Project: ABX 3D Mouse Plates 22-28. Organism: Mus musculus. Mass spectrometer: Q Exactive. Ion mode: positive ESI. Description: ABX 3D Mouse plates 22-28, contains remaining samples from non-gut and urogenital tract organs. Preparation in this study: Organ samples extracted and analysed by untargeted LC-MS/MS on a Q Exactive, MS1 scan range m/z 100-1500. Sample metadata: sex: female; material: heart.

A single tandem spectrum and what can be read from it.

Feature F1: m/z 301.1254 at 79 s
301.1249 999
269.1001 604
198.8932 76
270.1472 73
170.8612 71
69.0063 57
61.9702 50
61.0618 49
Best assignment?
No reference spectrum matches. Candidate ion formulas, none certain: C18H21O2S+, score 0.16. Losses from the precursor: CH4O to 269.1001.
